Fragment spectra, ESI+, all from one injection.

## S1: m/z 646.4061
646.4086 | 11 (C33H61NO9P+ (precursor))
184.0735 | 100 (C5H15NO4P+)
125.0000 | 22 (C2H6O4P+)
104.1075 | 3
98.9846 | 3
86.0970 | 32 (C5H12N+)
71.0736 | 4
60.0815 | 7 (C3H10N+)
Interpretation: Ion formula probably C33H61NO9P+. It comes off at 3.1 min.

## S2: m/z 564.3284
423.3073 | 20
364.2610 | 63 (C18H39NO4P+)
266.2841 | 23 (C18H36N+)
201.1124 | 63 (C10H17O4+)
201.0760 | 67 (C9H13O5+)
184.0736 | 25 (C5H15NO4P+)
127.0754 | 9 (C7H11O2+)
127.0392 | 28 (C6H7O3+)
99.0445 | 40 (C5H7O2+)
98.9847 | 8 (H4O4P+)
86.0970 | 10 (C5H12N+)
85.0290 | 9 (C4H5O2+)
81.0705 | 100 (C6H9+)
79.0548 | 14 (C6H7+)
69.0706 | 9 (C5H9+)
67.0549 | 10 (C5H7+)
57.0343 | 15 (C3H5O+)
55.0550 | 8 (C4H7+)
Interpretation: Ion formula probably C27H51NO9P+. (p = 0.71). It comes off at 3.1 min.

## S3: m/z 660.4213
660.4235 | 8 (C34H63NO9P+ (precursor))
184.0735 | 100 (C5H15NO4P+)
125.0001 | 23 (C2H6O4P+)
104.1075 | 3
98.9847 | 3
86.0970 | 33 (C5H12N+)
71.0736 | 3
60.0816 | 6 (C3H10N+)
Interpretation: A weak lead: PC 26:2;O2, C34H64NO10P, [M+H-H2O]+. (p = 0.51). It comes off at 3.1 min.

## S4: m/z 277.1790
277.1800 | 100 (C17H25O3+ (precursor))
235.1694 | 86 (C15H23O2+)
219.1388 | 3
179.1069 | 21 (C11H15O2+)
123.0442 | 2
119.0856 | 2
105.0704 | 2
93.0704 | 2
91.0548 | 2
57.0707 | 32 (C4H9+)
Interpretation: [M+H]+ of C17H24O3; a weak lead is (2,6-ditert-butyl-4-formylphenyl) acetate, CC(=O)Oc1c(C(C)(C)C)cc(C=O)cc1C(C)(C)C or something close to it. (p = 0.50). It comes off at 3.1 min.
Candidates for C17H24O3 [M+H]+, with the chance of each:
  (2,6-ditert-butyl-4-formylphenyl) acetate, CC(=O)Oc1c(C(C)(C)C)cc(C=O)cc1C(C)(C)C: 0.21
  (2,4-ditert-butyl-6-formylphenyl) acetate, CC(=O)Oc1c(C=O)cc(C(C)(C)C)cc1C(C)(C)C: 0.05
  (3,6-ditert-butyl-2-formylphenyl) acetate, CC(=O)Oc1c(C(C)(C)C)ccc(C(C)(C)C)c1C=O: 0.03
  CC(=O)OC=C1C=C(C(C)(C)C)C(=O)C(C(C)(C)C)=C1: 0.03
  not listed: 0.68

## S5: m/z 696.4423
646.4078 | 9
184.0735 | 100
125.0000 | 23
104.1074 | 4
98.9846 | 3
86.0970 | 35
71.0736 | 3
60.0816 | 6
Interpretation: Candidate ion formulas, none certain: C34H67NO11P+ 0.68; C39H63NNaO8+ 0.20. If right, neutral C34H66NO11P, [M+H]+. Assuming C34H67NO11P+: assigned ions: 646.4078 C33H61NO9P+, 184.0735 C5H15NO4P+, 125.0000 C2H6O4P+, 86.0970 C5H12N+, 60.0816 C3H10N+. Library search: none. It comes off at 3.1 min.

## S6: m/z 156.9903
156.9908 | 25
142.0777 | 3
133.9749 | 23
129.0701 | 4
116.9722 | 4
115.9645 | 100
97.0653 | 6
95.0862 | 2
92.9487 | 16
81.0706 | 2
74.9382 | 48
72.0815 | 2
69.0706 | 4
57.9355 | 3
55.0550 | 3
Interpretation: Likely inorganic or metal-containing ion. (p = 0.80). It comes off at 3.1 min.

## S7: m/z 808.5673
650.4392 | 2
184.0735 | 100 (C5H15NO4P+)
125.0000 | 22 (C2H6O4P+)
104.1074 | 3
98.9846 | 4
86.0970 | 34 (C5H12N+)
71.0736 | 4
60.0816 | 7 (C3H10N+)
Interpretation: [M+H]+ of C42H82NO11P; a weak lead is CCCCCCCCCCCCCCCC(=O)OCC(COP(=O)([O-])OCC[N+](C)(C)C)OC(=O)CCCCCCCC1OOC(CCCCCCCC)O1 or something close to it. Likely class: Glycerophospholipids. (p = 0.53). It comes off at 3.1 min.
Candidates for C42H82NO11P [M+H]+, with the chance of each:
  CCCCCCCCCCCCCCCC(=O)OCC(COP(=O)([O-])OCC[N+](C)(C)C)OC(=O)CCCCCCCC1OOC(CCCCCCCC)O1: 0.33
  not listed: 0.67

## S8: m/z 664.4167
664.4196 | 6 (C33H63NO10P+ (precursor))
184.0735 | 100 (C5H15NO4P+)
125.0001 | 22 (C2H6O4P+)
104.1074 | 3
98.9846 | 3
86.0970 | 32 (C5H12N+)
71.0737 | 3
60.0815 | 6 (C3H10N+)
Interpretation: Ion formula probably C33H63NO10P+. It comes off at 3.1 min.

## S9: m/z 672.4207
672.4224 | 12 (C33H64NNaO9P+ (precursor))
613.3473 | 13 (C30H55NaO9P+)
489.3547 | 8 (C28H50NaO5+)
184.0735 | 100
146.9819 | 7 (C2H5NaO4P+)
125.0001 | 22
109.1016 | 3
104.1075 | 3
98.9846 | 3
86.0970 | 41 (C5H12N+)
71.0736 | 5
67.0549 | 5 (C5H7+)
60.0816 | 6 (C3H10N+)
57.0706 | 2
Interpretation: Ion formula probably C33H64NNaO9P+. (p = 0.63). It comes off at 3.1 min.

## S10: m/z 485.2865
449.2653 | 7
393.2383 | 2
313.2737 | 100 (C19H37O3+)
155.0104 | 10 (C3H8O5P+)
133.1015 | 3
109.1017 | 4
98.9847 | 20 (H4O4P+)
95.0860 | 10 (C7H11+)
85.1018 | 10 (C6H13+)
83.0862 | 5 (C6H11+)
81.0705 | 8 (C6H9+)
71.0862 | 16 (C5H11+)
69.0707 | 3
67.0550 | 5 (C5H7+)
59.0499 | 8 (C3H7O+)
57.0707 | 22 (C4H9+)
57.0343 | 6 (C3H5O+)
55.0551 | 3
Interpretation: A weak lead: LPG 16:0, C22H45O9P, [M+H]+. (p = 0.56). It comes off at 3.1 min.

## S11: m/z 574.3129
389.3048 | 100 (C25H41O3+)
315.2681 | 15 (C22H35O+)
173.0209 | 15 (C3H10O6P+)
119.0859 | 21 (C9H11+)
106.0503 | 49 (C3H8NO3+)
105.0703 | 33 (C8H9+)
98.9846 | 65 (H4O4P+)
95.0860 | 25 (C7H11+)
93.0704 | 33 (C7H9+)
91.0548 | 37 (C7H7+)
88.0399 | 92 (C3H6NO2+)
87.0447 | 15 (C4H7O2+)
81.0705 | 43 (C6H9+)
79.0549 | 30 (C6H7+)
69.0706 | 14 (C5H9+)
67.0550 | 44 (C5H7+)
60.0452 | 18 (C2H6NO+)
55.0550 | 13 (C4H7+)
Interpretation: A weak lead: LPS 22:4, C28H48NO9P, [M+H]+. (p = 0.68). It comes off at 3.1 min.

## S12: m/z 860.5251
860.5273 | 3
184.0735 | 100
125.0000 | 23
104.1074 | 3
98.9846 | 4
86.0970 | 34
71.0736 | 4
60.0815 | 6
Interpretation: By mass alone: 86.0970 C5H12N+, 60.0815 C3H10N+. No formula scored well. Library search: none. It comes off at 3.1 min.

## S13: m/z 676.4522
676.4542 | 5 (C35H67NO9P+ (precursor))
184.0735 | 100 (C5H15NO4P+)
125.0000 | 20 (C2H6O4P+)
104.1074 | 3
98.9846 | 3
86.0970 | 30 (C5H12N+)
71.0736 | 3
60.0815 | 6 (C3H10N+)
Interpretation: Ion formula probably C35H67NO9P+. It comes off at 3.1 min.

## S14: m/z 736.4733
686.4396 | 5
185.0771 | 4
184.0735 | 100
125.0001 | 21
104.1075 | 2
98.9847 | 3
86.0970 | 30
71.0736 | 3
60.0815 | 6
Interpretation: By mass alone: 86.0970 C5H12N+, 60.0815 C3H10N+. No formula scored well. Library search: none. It comes off at 3.1 min.

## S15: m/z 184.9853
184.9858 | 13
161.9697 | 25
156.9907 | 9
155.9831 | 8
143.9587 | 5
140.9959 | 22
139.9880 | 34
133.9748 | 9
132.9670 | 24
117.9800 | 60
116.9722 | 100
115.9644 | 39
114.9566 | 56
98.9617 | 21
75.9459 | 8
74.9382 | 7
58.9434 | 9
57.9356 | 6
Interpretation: Likely inorganic or metal-containing ion. (p = 0.80). It comes off at 3.1 min.

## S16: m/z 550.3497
392.2924 | 52 (C20H43NO4P+)
365.3047 | 22 (C23H41O3+)
294.3154 | 17 (C20H40N+)
184.0736 | 36 (C5H15NO4P+)
159.0654 | 99 (C7H11O4+)
155.0106 | 11 (C3H8O5P+)
125.0000 | 10 (C2H6O4P+)
106.0504 | 9 (C3H8NO3+)
104.1075 | 31 (C5H14NO+)
98.9847 | 16 (H4O4P+)
95.0861 | 12 (C7H11+)
88.0398 | 18 (C3H6NO2+)
86.0971 | 18 (C5H12N+)
85.0290 | 100 (C4H5O2+)
81.0705 | 15 (C6H9+)
69.0706 | 11 (C5H9+)
67.0550 | 15 (C5H7+)
57.0343 | 18 (C3H5O+)
Interpretation: Ion formula probably C27H53NO8P+. (p = 0.69). It comes off at 3.1 min.

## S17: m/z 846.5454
846.5479 | 3 (C44H81NO12P+ (precursor))
185.0772 | 2
184.0735 | 100 (C5H15NO4P+)
125.0001 | 25 (C2H6O4P+)
104.1074 | 4 (C5H14NO+)
98.9846 | 4 (H4O4P+)
86.0970 | 37 (C5H12N+)
71.0736 | 5
60.0816 | 7 (C3H10N+)
Interpretation: A weak lead: PC 36:4;O4, C44H80NO12P, [M+H]+. (p = 0.51). It comes off at 3.1 min.

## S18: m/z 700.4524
700.4545 | 7 (C35H68NNaO9P+ (precursor))
184.0735 | 100
125.0000 | 21
104.1074 | 3
98.9846 | 3
86.0970 | 33 (C5H12N+)
71.0736 | 4
60.0815 | 7 (C3H10N+)
Interpretation: Ion formula probably C35H68NNaO9P+. This scan alone may not settle the call. (p = 0.71). It comes off at 3.1 min.

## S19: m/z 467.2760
449.2668 | 18 (C22H42O7P+)
313.2737 | 100 (C19H37O3+)
295.3187 | 8
239.2368 | 5 (C16H31O+)
155.0105 | 51 (C3H8O5P+)
109.1015 | 7 (C8H13+)
98.9847 | 42 (H4O4P+)
97.1018 | 5 (C7H13+)
95.0860 | 17 (C7H11+)
85.1017 | 12 (C6H13+)
83.0861 | 7 (C6H11+)
81.0705 | 16 (C6H9+)
71.0862 | 24 (C5H11+)
69.0706 | 6 (C5H9+)
67.0549 | 9 (C5H7+)
57.0707 | 35 (C4H9+)
57.0343 | 9 (C3H5O+)
55.0550 | 5 (C4H7+)
Interpretation: Ion formula probably C22H44O8P+. (p = 0.68). It comes off at 3.2 min.

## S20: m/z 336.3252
336.3260 | 68 (C22H42NO+ (precursor))
319.2999 | 87 (C22H39O+)
301.2890 | 43 (C22H37+)
151.0970 | 23
123.1171 | 25 (C9H15+)
121.1014 | 22 (C9H13+)
109.1015 | 54 (C8H13+)
97.1017 | 42 (C7H13+)
95.0860 | 89 (C7H11+)
93.0705 | 24 (C7H9+)
89.0602 | 21
83.0861 | 60 (C6H11+)
81.0705 | 100 (C6H9+)
71.0862 | 24 (C5H11+)
69.0706 | 86 (C5H9+)
67.0549 | 57 (C5H7+)
57.0706 | 38 (C4H9+)
55.0550 | 57 (C4H7+)
Interpretation: A weak lead: FA 22:2 amide, C22H41NO, [M+H]+. (p = 0.61). It comes off at 3.2 min.

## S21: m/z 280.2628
280.2636 | 100 (C18H34NO+ (precursor))
263.2371 | 81 (C18H31O+)
245.2265 | 59 (C18H29+)
133.1014 | 18 (C10H13+)
123.1171 | 20 (C9H15+)
121.1014 | 18 (C9H13+)
119.0859 | 19 (C9H11+)
109.1016 | 48 (C8H13+)
107.0861 | 17 (C8H11+)
97.1016 | 28 (C7H13+)
95.0861 | 90 (C7H11+)
93.0704 | 23 (C7H9+)
83.0861 | 53 (C6H11+)
81.0705 | 92 (C6H9+)
69.0706 | 75 (C5H9+)
67.0550 | 63 (C5H7+)
57.0707 | 27 (C4H9+)
55.0550 | 58 (C4H7+)
Interpretation: A weak lead: FA 18:2 amide, C18H33NO, [M+H]+. (p = 0.66). It comes off at 3.2 min.

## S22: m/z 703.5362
184.0735 | 100 (C5H15NO4P+)
125.0000 | 21 (C2H6O4P+)
104.1074 | 3
98.9846 | 3
86.0970 | 29 (C5H12N+)
71.0736 | 3
60.0815 | 6 (C3H10N+)
Interpretation: A weak lead: SM 33:2;O3, C38H75N2O7P, [M+H]+. (p = 0.63). It comes off at 3.2 min.

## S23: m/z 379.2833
379.2845 | 100 (C23H39O4+ (precursor))
287.2370 | 96 (C20H31O+)
269.2263 | 45 (C20H29+)
203.1798 | 24 (C15H23+)
189.1641 | 13 (C14H21+)
147.1171 | 16 (C11H15+)
133.1015 | 29 (C10H13+)
131.0856 | 22 (C10H11+)
121.1015 | 29 (C9H13+)
119.0859 | 28 (C9H11+)
107.0860 | 15 (C8H11+)
105.0703 | 26 (C8H9+)
95.0860 | 24 (C7H11+)
93.0704 | 26 (C7H9+)
91.0548 | 26 (C7H7+)
81.0705 | 29 (C6H9+)
79.0549 | 19 (C6H7+)
67.0550 | 29 (C5H7+)
Interpretation: A weak lead: MG 20:4, C23H38O4, [M+H]+. (p = 0.61). It comes off at 3.2 min.

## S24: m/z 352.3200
352.3209 | 33 (C22H42NO2+ (precursor))
335.2944 | 100 (C22H39O2+)
317.2837 | 11 (C22H37O+)
184.0736 | 10
123.1171 | 18 (C9H15+)
121.1015 | 10 (C9H13+)
109.1016 | 34 (C8H13+)
107.0859 | 11 (C8H11+)
95.0861 | 73 (C7H11+)
93.0704 | 14 (C7H9+)
83.0861 | 22 (C6H11+)
81.0705 | 79 (C6H9+)
79.0549 | 10 (C6H7+)
71.0862 | 11 (C5H11+)
69.0706 | 27 (C5H9+)
67.0549 | 60 (C5H7+)
57.0707 | 20 (C4H9+)
55.0550 | 21 (C4H7+)
Interpretation: A weak lead: FA 22:3, C22H38O2, [M+NH4]+. (p = 0.50). It comes off at 3.2 min.

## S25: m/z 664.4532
664.4566 | 5 (C34H67NO9P+ (precursor))
184.0736 | 100 (C5H15NO4P+)
125.0001 | 20 (C2H6O4P+)
104.1075 | 2
98.9846 | 3
86.0970 | 30 (C5H12N+)
71.0736 | 3
60.0816 | 6 (C3H10N+)
Interpretation: Probably PC 26:1;O, C34H66NO9P, as [M+H]+. (p = 0.78). It comes off at 3.2 min.

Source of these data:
Organism or sample type: Mus musculus
Acquired on: Q Exactive Plus
Sample metadata: latitude and longitude as deposited: 35.19 N, 97.44 W; extract: methanol-water then dichloromethane-methanol; method: C8 reverse phase, positive polarity, ddMS2, Q Exactive Plus; health: influenza; treatment: influenza A virus infection; material: lung tissue
Dataset: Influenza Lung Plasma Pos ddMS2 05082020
